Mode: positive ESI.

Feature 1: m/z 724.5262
strong (>30%): 361.2761 409.2663 467.3099 [C23H48O7P+] 389.2482 339.2850 184.0764 [C12H10NO+] 203.1810 [C15H23+] 621.4186 505.3416 [C28H51NaO4P+] 279.2707 [C19H35O+] 679.4641 [C37H69NaO7P+]
medium (5-30%): 380.7464 438.7955 364.2603 186.1265 117.0925 [C6H13O2+] 467.8115 563.3705 337.1013 280.2687 157.1044 496.3359 [C24H51NO7P+] 362.2766 438.2905 554.3561 [C28H54NNaO6P+] 681.4807 [C37H71NaO7P+] 525.3593
Probably PE O-34:2, C39H76NO7P, as [M+Na]+. This ion alone may not settle the call. Estimated probability 0.89. Retention 9.1 min.

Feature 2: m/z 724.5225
strong (>30%): 339.2905 [C21H39O3+] 361.2742 [C23H37O3+] 438.2888 681.4794 [C39H70O7P+] 724.5191 117.0903 [C6H13O2+] 380.2460 447.2885 [C23H44O6P+]
medium (5-30%): 164.0094 [C4H7NO4P+] 279.2692 [C19H35O+] 561.5215 496.8357 186.1248 157.1037 409.2663 682.4885 [C38H69NO7P+] 496.3305 467.8173 679.4606 175.1311 363.2845 563.3731 505.3286 [C26H50O7P+] 525.3502 621.4208 364.2586 [C18H39NO4P+] 389.2535 95.0886 337.2714 [C21H37O3+] 351.2291 390.2683 337.1036 487.3234 [C26H48O6P+] 438.7913 467.3048 583.3837 [C32H56O7P+]
Best ion formula, uncertain: C41H75NO7P+. A better scan would help confirm this. Estimated probability 0.78. Retention 9.5 min.

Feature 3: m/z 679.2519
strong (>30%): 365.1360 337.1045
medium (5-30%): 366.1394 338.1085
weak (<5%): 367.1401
Formula candidates: C40H39O10+, score 0.14. Retention 9.2 min.

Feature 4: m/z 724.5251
strong (>30%): 361.2735 [C23H37O3+] 339.2903 [C21H39O3+] 681.4838 [C39H70O7P+] 164.0089 724.5219 [precursor] 679.4614 496.3318 380.2488 409.2686 [C20H42O6P+]
medium (5-30%): 447.2892 [C23H44O6P+] 621.4183 496.8351 438.2850 467.3044 563.3706 117.0936 390.2759 279.2656 [C19H35O+] 120.9636 99.0797 [C6H11O+] 115.0752 [C6H11O2+] 525.8505 175.1343 [C9H19O3+] 342.2151 362.2772 467.8115 389.2504 186.1236 135.1192 364.2609 438.7982 337.1089 505.3394 203.1802 [C15H23+] 133.1027 [C10H13+] 340.2909
Likely formula C41H74NO7P ([M+H]+, ion C41H75NO7P+). Likely class: Glycerophospholipids. A better scan would help confirm this. Estimated probability 0.85. Retention 9.4 min.

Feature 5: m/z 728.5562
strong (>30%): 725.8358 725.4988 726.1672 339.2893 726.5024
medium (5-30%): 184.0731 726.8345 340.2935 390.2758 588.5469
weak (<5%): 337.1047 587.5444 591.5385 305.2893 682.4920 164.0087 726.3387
Best ion formula, uncertain: C41H79NO7P+. Much of the strong signal is not assigned to this ion. Retention 9.5 min.

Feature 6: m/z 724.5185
strong (>30%): 361.2759 447.2945 184.0752 157.1049 679.4591 563.3831 [C31H57NaO5P+] 496.3397 [C24H51NO7P+] 351.2238
medium (5-30%): 337.1021 117.0900 [C6H13O2+] 164.0043 109.1010 [C8H13+] 438.7919 525.3490 339.2873 363.2900 467.3086 [C23H48O7P+] 279.2648 [C17H36NaO+] 365.2681 380.2410 291.2190
Best ion formula, uncertain: C39H76NNaO7P+. This ion alone may not settle the call. Estimated probability 0.53. Retention 9.1 min.

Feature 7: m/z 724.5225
strong (>30%): 361.2741 [C23H37O3+] 681.4796 [C39H70O7P+] 339.2892 [C21H39O3+] 447.2939 380.2466 279.2689 [C19H35O+] 621.4228 [C36H62O6P+] 724.5298 [precursor] 362.2813 164.0078
medium (5-30%): 438.2829 467.3049 409.2681 [C20H42O6P+] 467.8149 682.4925 364.2611 117.0927 [C6H13O2+] 496.3307 175.1341 [C9H19O3+] 337.0971 313.2035 496.8320 554.3724 583.5234 [C36H72O3P+] 99.0814 [C6H11O+] 525.3558 389.2530 679.4594 337.2744 [C21H37O3+] 135.1176 [C10H15+] 157.1041 351.2239 120.9686 [C2H2O4P+] 280.2691 584.5163 [C35H71NO3P+] 184.0735 [C5H15NO4P+]
Tentatively the lipid PE O-36:5 (C41H74NO7P, [M+H]+). A better scan would help confirm this. Estimated probability 0.69. Retention 9.4 min.

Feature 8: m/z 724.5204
strong (>30%): 339.2902 [C21H39O3+] 724.5289 [precursor] 681.4829 [C39H70O7P+]
medium (5-30%): 438.2869 380.2444 679.4480 361.2738 [C23H37O3+] 164.0099 [C4H7NO4P+] 621.4188 117.0914 [C6H13O2+] 554.3721 467.3029 337.1066 583.5114 [C39H67O3+] 447.2881 [C23H44O6P+] 505.3386 365.1349 175.1336 [C9H19O3+] 95.0870 [C7H11+] 496.8332 120.9668 496.3358 [C24H51NO7P+] 233.1745 [C12H25O4+] 409.2665 157.1238 [C9H17O2+] 186.1239 682.4934 583.3943 279.2685 [C19H35O+] 340.2936 563.3777 313.1956 389.2559 467.8040 390.2753 99.0827
Best ion formula, uncertain: C41H75NO7P+. A better scan would help confirm this. Estimated probability 0.63. Retention 9.7 min.

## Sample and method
Source: Homo sapiens
Acquired on: maXis
Preparation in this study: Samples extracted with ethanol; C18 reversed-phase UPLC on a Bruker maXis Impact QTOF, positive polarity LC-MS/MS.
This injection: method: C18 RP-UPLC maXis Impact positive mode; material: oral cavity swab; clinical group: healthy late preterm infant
